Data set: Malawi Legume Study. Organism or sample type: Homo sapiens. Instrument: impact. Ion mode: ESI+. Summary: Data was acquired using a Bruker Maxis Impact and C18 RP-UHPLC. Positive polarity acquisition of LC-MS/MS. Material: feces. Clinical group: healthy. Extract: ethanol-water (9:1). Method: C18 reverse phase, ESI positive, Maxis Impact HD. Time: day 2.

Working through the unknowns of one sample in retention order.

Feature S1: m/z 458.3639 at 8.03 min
Strong (> 15 %) | 120.0806 [C8H10N+]	166.0855 [C9H12NO2+]	458.3600 [C29H48NO3+ precursor]
Weak (≤ 15 %) | 121.1030	145.0144	167.0880	184.8854	186.9219	198.1842	215.1064 [C14H15O2+]	298.0121	369.2115	384.2985	399.3088	438.3973	438.9900	448.4491	456.3228
Annotation: Probably FA 20:1 amide of phenylalanine, C29H47NO3, as [M+H]+. (p = 0.74)

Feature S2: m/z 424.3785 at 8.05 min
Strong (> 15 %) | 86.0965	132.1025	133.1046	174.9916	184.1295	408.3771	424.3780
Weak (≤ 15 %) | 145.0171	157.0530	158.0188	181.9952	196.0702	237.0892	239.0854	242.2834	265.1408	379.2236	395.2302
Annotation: Best ion formula, uncertain: C26H50NO3+.

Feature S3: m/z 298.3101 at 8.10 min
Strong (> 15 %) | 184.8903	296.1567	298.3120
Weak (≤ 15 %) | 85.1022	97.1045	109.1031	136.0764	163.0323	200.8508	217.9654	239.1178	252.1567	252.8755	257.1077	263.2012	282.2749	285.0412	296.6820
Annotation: Best ion formula, uncertain: C19H40NO+.

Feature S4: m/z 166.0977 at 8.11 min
Strong (> 15 %) | 124.0873 [C6H10N3+ (loss of C2H2O)]	166.0992 [C8H12N3O+ precursor]
Weak (≤ 15 %) | 82.9460	83.0655	107.0601 [C6H7N2+ (loss of C2H5NO)]	109.0753 [C6H9N2+ (loss of C2H3NO)]	120.0825	125.0695	125.0876	131.0594	148.0856	149.0206	149.0915
Annotation: Ion C8H12N3O+, likely [M+H]+ of C8H11N3O; structure open. A better scan would help confirm this. (p = 0.88).
Chance of each structure for C8H11N3O [M+H]+: 0.06 N-(2,5-dimethylpyrimidin-4-yl)acetamide, CC(=O)Nc1nc(C)ncc1C (in silico); 0.05 N-(2,6-dimethylpyrimidin-4-yl)acetamide, CC(=O)Nc1cc(C)nc(C)n1 (in silico); 0.05 N-(4,6-dimethylpyrimidin-2-yl)acetamide, CC(=O)Nc1nc(C)cc(C)n1; 0.84 not listed

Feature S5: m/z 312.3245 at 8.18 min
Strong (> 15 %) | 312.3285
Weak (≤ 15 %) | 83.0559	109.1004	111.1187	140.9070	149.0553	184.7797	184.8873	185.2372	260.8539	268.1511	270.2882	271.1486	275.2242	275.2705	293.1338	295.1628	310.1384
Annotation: Best ion formula, uncertain: C20H42NO+. A better scan would help confirm this.

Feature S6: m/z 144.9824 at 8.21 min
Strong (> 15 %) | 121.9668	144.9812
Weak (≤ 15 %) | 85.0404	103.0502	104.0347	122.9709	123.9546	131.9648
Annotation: Likely inorganic or metal-containing ion. (p = 0.80)

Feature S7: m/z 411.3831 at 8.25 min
Strong (> 15 %) | 109.1010 [C8H13+]	110.1069	127.1125 [C8H15O+]
Weak (≤ 15 %) | 80.9463	81.0723	91.0538	123.0445	140.9601	184.0738	252.9757	267.2628	271.8443	298.8101	357.2416	394.3844	409.2203	409.3384
Annotation: Ion C26H51O3+, likely [M+H]+ of C26H50O3; structure open. A better scan would help confirm this. (p = 0.73)

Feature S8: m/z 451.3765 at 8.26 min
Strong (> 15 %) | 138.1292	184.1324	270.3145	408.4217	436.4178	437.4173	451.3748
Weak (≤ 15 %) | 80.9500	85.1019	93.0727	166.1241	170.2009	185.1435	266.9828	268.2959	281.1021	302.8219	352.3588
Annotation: Best ion formula, uncertain: C26H52NaO4+. Another ion of the same compound would help confirm this. Much of the strong signal is not assigned to this ion.

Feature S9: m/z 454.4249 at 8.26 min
Strong (> 15 %) | 184.1308	270.3147 [C18H40N+]	436.4133 [C28H54NO2+ (loss of H2O)]	437.4164	454.4248 [C28H56NO3+ precursor]
Weak (≤ 15 %) | 85.1031	121.1019	138.1270 [C9H16N+]	166.1222 [C10H16NO+]	268.3015 [C18H38N+]	271.3220	408.4165	438.4236	451.3693	452.3812
Annotation: Ion C28H56NO3+, likely [M+H]+ of C28H55NO3; structure open. A better scan would help confirm this. (p = 0.75).
Chance of each structure for C28H55NO3 [M+H]+: 0.13 10-(octadecylamino)-10-oxodecanoic acid, CCCCCCCCCCCCCCCCCCNC(=O)CCCCCCCCC(=O)O; 0.03 4-(didodecylamino)-4-oxobutanoic acid, CCCCCCCCCCCCN(CCCCCCCCCCCC)C(=O)CCC(=O)O; 0.84 not listed

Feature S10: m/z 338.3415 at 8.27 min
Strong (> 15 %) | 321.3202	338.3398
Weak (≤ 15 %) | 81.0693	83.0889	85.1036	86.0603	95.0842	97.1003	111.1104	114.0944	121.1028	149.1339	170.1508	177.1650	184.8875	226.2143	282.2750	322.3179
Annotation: Composition C22H44NO+; not identified further.

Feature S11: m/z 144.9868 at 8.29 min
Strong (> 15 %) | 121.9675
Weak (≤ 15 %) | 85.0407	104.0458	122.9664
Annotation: Likely inorganic or metal-containing ion. (p = 0.80)

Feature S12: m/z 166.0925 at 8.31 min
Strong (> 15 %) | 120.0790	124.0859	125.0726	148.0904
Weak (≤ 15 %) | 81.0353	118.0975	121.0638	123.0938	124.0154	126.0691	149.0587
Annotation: Formula: undetermined. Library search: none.

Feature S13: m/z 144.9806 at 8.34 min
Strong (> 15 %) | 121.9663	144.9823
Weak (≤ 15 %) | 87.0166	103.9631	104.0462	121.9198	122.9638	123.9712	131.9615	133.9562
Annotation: Likely inorganic or metal-containing ion. (p = 0.80)

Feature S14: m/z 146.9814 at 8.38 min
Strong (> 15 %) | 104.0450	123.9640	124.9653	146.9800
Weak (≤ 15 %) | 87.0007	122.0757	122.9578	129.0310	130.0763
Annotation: Likely inorganic or metal-containing ion. (p = 0.80)

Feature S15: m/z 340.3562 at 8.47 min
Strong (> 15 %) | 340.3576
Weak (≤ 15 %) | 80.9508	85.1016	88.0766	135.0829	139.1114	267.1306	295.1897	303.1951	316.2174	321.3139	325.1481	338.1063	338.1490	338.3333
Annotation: Best ion formula, uncertain: C22H46NO+. A better scan would help confirm this.

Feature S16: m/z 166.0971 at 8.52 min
Strong (> 15 %) | 124.0870 [C6H10N3+ (loss of C2H2O)]	166.0985 [C8H12N3O+ precursor]
Weak (≤ 15 %) | 97.0688	99.0834	107.0615 [C6H7N2+ (loss of C2H5NO)]	109.0004	116.9726	120.0819	125.0613	133.0324	138.1042 [C7H12N3+ (loss of CO)]	148.0893	149.0679
Annotation: Ion C8H12N3O+, likely [M+H]+ of C8H11N3O; structure open. A better scan would help confirm this. (p = 0.74)

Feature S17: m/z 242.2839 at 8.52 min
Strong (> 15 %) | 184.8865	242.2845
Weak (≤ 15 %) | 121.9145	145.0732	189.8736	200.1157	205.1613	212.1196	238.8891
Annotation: Best ion formula, uncertain: C16H36N+.

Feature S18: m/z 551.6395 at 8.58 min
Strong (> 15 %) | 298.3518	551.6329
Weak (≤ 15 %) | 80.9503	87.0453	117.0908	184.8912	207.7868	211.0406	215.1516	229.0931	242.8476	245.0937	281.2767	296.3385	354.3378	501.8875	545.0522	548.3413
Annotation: Fragments with one fitting formula: 87.0453 C4H7O2+. Formula: undetermined. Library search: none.

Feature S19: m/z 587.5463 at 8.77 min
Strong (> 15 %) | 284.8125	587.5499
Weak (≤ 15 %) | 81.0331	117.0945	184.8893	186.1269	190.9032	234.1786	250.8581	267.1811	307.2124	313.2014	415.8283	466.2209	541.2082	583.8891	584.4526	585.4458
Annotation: Best ion formula, uncertain: C36H72N2NaO2+. Another ion of the same compound would help confirm this.

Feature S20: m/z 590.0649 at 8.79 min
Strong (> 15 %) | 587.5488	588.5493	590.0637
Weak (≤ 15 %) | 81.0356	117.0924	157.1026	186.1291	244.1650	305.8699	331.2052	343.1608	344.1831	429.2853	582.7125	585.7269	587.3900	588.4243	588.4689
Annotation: Likely inorganic or metal-containing ion. (p = 0.80)

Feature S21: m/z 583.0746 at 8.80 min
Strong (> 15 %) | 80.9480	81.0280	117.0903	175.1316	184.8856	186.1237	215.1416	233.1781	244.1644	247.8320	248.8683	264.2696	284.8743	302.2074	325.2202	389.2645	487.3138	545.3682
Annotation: Likely inorganic or metal-containing ion. A better scan would help confirm this. (p = 0.77)

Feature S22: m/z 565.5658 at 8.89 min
Strong (> 15 %) | 282.2794 [C18H36NO+]	299.3033	309.3259 [C20H41N2+]	310.3101 [C20H40NO+]	327.3353	565.5668 [C36H73N2O2+ precursor]
Weak (≤ 15 %) | 281.2963 [C18H37N2+]	283.2835	310.2742 [C19H36NO2+]	311.3132	352.8012
Annotation: [M+H]+ of C36H72N2O2; probably N-[2-(hexadecanoylamino)ethyl]octadecanamide, CCCCCCCCCCCCCCCCCC(=O)NCCNC(=O)CCCCCCCCCCCCCCC or a near isomer. (p = 0.73).
Chance of each structure for C36H72N2O2 [M+H]+: 0.73 N-[2-(hexadecanoylamino)ethyl]octadecanamide, CCCCCCCCCCCCCCCCCC(=O)NCCNC(=O)CCCCCCCCCCCCCCC; 0.27 not listed

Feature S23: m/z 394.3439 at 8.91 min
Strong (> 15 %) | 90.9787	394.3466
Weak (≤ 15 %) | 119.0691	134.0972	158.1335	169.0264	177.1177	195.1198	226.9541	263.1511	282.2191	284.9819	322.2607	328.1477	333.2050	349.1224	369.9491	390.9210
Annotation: Composition C28H44N+; not identified further. A better scan would help confirm this.

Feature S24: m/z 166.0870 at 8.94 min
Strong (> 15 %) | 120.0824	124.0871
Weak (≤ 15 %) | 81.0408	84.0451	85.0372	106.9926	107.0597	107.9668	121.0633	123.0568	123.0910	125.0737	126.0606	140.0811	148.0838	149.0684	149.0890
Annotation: Losses from the precursor: CH2O2 to 120.0824. Fragments with one fitting formula: 120.0824 C8H10N+, 84.0451 C4H6NO+. Commonly read as 120.0824 (phenylalanine immonium), though other structures fit. Formula: undetermined. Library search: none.

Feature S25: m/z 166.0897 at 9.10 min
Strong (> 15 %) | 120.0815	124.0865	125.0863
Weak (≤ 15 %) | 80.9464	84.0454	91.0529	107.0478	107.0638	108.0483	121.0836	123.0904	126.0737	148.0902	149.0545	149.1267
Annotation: Formula: undetermined. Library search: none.
